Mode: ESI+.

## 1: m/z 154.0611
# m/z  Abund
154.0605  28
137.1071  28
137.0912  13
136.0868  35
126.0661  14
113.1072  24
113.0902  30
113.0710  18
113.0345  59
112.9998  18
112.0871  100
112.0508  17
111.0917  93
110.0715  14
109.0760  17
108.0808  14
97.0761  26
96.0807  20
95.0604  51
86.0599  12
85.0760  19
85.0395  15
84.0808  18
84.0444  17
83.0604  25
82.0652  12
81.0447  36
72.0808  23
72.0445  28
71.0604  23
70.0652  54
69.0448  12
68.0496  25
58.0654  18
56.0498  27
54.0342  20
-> Best ion formula, uncertain: C6H8N3O2+. Retention time: 5.2 min.

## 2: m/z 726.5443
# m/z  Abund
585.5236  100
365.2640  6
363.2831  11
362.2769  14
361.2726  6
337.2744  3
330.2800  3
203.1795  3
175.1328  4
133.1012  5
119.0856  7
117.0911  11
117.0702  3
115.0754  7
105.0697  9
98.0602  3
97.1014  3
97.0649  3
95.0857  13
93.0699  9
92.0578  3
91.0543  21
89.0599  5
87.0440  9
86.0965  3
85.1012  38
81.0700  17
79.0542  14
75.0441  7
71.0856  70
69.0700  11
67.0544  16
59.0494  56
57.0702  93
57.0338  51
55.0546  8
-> Best ion formula, uncertain: C41H77NO7P+. Class: Glycerophospholipids. (p = 0.82). Retention time: 3.9 min.
Assigned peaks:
585.5236 C39H69O3+ (C2H8NO4P lost)
361.2726 C23H37O3+
175.1328 C9H19O3+
133.1012 C10H13+
119.0856 C9H11+
117.0911 C6H13O2+
115.0754 C6H11O2+
105.0697 C8H9+
95.0857 C7H11+
93.0699 C7H9+
91.0543 C7H7+
87.0440 C4H7O2+
85.1012 C6H13+
81.0700 C6H9+
79.0542 C6H7+
75.0441 C3H7O2+
71.0856 C5H11+
69.0700 C5H9+
67.0544 C5H7+
59.0494 C3H7O+
57.0702 C4H9+
57.0338 C3H5O+
55.0546 C4H7+

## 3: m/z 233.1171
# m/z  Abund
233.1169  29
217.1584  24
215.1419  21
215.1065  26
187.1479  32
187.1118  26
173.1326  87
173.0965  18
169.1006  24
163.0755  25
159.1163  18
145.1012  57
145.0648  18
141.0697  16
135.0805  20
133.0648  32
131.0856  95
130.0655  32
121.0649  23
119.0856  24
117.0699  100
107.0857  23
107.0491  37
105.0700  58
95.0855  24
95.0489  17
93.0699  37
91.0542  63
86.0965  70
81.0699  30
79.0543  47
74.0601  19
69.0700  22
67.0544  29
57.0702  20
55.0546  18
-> Mass differences fit H2O to 215.1065, CH2O2 to 187.1118, C2H4O2 to 173.0965, CH2O2 + H2O to 169.1006. Small ions: 173.1326 C13H17+, 169.1006 C13H13+, 159.1163 C12H15+, 145.1012 C11H13+, 141.0697 C11H9+, 135.0805 C9H11O+, 131.0856 C10H11+, 121.0649 C8H9O+, 119.0856 C9H11+, 117.0699 C9H9+, 107.0857 C8H11+, 107.0491 C7H7O+, 105.0700 C8H9+, 95.0855 C7H11+, 93.0699 C7H9+, 91.0542 C7H7+, 86.0965 C5H12N+, 81.0699 C6H9+, 79.0543 C6H7+, 74.0601 C3H8NO+, 69.0700 C5H9+, 67.0544 C5H7+, 57.0702 C4H9+, 55.0546 C4H7+. Often a marker: 91.0542 (benzyl or tropylium), 86.0965 (leucine or isoleucine immonium); isomers are possible. Retention time: 2.7 min.

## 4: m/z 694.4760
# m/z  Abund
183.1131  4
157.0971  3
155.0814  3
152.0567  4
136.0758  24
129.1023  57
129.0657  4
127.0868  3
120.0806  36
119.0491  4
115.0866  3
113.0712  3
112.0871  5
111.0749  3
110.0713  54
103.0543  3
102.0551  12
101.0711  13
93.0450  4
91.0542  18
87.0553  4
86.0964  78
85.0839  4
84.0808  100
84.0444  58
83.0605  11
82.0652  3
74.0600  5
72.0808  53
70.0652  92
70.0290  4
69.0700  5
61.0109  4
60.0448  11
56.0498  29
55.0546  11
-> Small ions: 136.0758 C8H10NO+, 129.1023 C6H13N2O+, 120.0806 C8H10N+, 110.0713 C5H8N3+, 102.0551 C4H8NO2+, 101.0711 C4H9N2O+, 91.0542 C7H7+, 86.0964 C5H12N+, 84.0808 C5H10N+, 84.0444 C4H6NO+, 83.0605 C4H7N2+, 72.0808 C4H10N+, 70.0652 C4H8N+, 60.0448 C2H6NO+, 56.0498 C3H6N+, 55.0546 C4H7+. Often a marker: 136.0758 (tyrosine immonium), 120.0806 (phenylalanine immonium), 110.0713 (histidine immonium); isomers are possible. Retention time: 6.2 min.

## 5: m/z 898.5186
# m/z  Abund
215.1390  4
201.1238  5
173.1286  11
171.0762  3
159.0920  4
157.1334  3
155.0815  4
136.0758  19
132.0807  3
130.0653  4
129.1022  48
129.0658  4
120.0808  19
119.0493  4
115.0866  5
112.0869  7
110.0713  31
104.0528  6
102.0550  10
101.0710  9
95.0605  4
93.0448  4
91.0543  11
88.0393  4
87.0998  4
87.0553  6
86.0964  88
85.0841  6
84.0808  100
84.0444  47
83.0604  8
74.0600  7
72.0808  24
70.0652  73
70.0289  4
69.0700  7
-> Small ions: 173.1286 C8H17N2O2+, 136.0758 C8H10NO+, 129.1022 C6H13N2O+, 120.0808 C8H10N+, 115.0866 C5H11N2O+, 112.0869 C5H10N3+, 110.0713 C5H8N3+, 102.0550 C4H8NO2+, 101.0710 C4H9N2O+, 91.0543 C7H7+, 87.0553 C3H7N2O+, 86.0964 C5H12N+, 84.0808 C5H10N+, 84.0444 C4H6NO+, 83.0604 C4H7N2+, 74.0600 C3H8NO+, 72.0808 C4H10N+, 70.0652 C4H8N+, 69.0700 C5H9+. Often a marker: 136.0758 (tyrosine immonium), 120.0808 (phenylalanine immonium), 110.0713 (histidine immonium); isomers are possible. Retention time: 6.0 min.

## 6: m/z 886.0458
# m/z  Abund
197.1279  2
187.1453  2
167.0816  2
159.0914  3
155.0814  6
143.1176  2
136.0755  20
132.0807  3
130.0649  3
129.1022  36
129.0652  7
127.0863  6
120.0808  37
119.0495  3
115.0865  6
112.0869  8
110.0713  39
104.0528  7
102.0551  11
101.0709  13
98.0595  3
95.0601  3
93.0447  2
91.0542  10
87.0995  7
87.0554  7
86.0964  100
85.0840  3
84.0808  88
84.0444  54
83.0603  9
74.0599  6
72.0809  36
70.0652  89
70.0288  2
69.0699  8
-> Small ions: 155.0814 C7H11N2O2+, 136.0755 C8H10NO+, 129.1022 C6H13N2O+, 129.0652 C5H9N2O2+, 120.0808 C8H10N+, 115.0865 C5H11N2O+, 112.0869 C5H10N3+, 110.0713 C5H8N3+, 102.0551 C4H8NO2+, 101.0709 C4H9N2O+, 91.0542 C7H7+, 87.0554 C3H7N2O+, 86.0964 C5H12N+, 84.0808 C5H10N+, 84.0444 C4H6NO+, 83.0603 C4H7N2+, 74.0599 C3H8NO+, 72.0809 C4H10N+, 70.0652 C4H8N+, 69.0699 C5H9+. Often a marker: 136.0755 (tyrosine immonium), 120.0808 (phenylalanine immonium), 110.0713 (histidine immonium); isomers are possible. Retention time: 5.9 min.

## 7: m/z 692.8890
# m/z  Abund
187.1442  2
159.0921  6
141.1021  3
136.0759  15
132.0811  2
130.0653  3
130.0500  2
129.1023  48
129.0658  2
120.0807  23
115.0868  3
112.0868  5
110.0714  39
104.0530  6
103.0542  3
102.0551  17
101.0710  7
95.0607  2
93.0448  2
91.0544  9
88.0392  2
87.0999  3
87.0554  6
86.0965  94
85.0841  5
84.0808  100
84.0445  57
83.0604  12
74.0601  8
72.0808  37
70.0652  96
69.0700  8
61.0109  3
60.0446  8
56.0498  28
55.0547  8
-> Small ions: 159.0921 C10H11N2+, 136.0759 C8H10NO+, 129.1023 C6H13N2O+, 120.0807 C8H10N+, 112.0868 C5H10N3+, 110.0714 C5H8N3+, 102.0551 C4H8NO2+, 101.0710 C4H9N2O+, 91.0544 C7H7+, 87.0554 C3H7N2O+, 86.0965 C5H12N+, 84.0808 C5H10N+, 84.0445 C4H6NO+, 83.0604 C4H7N2+, 74.0601 C3H8NO+, 72.0808 C4H10N+, 70.0652 C4H8N+, 69.0700 C5H9+, 60.0446 C2H6NO+, 56.0498 C3H6N+, 55.0547 C4H7+. Often a marker: 120.0807 (phenylalanine immonium), 110.0714 (histidine immonium), 86.0965 (leucine or isoleucine immonium); isomers are possible. Retention time: 6.0 min.

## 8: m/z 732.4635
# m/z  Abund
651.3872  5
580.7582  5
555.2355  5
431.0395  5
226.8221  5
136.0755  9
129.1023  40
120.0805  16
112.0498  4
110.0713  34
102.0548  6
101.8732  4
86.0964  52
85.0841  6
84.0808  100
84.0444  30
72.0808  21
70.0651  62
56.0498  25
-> Small ions: 129.1023 C6H13N2O+, 120.0805 C8H10N+, 110.0713 C5H8N3+, 102.0548 C4H8NO2+, 86.0964 C5H12N+, 84.0808 C5H10N+, 84.0444 C4H6NO+, 72.0808 C4H10N+, 70.0651 C4H8N+, 56.0498 C3H6N+. Often a marker: 120.0805 (phenylalanine immonium), 110.0713 (histidine immonium), 86.0964 (leucine or isoleucine immonium); isomers are possible. Retention time: 6.3 min.

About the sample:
Species: Mus musculus
Mass spectrometer: Q Exactive
Time: 12 days post infection
Treatment: uninfected control
Setting: jejunum
Health: healthy
Material: small intestine tissue
Distance from anus: 35 cm
Method: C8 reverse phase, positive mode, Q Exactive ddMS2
Dataset: Mice GIMap Small-Intestine Positive
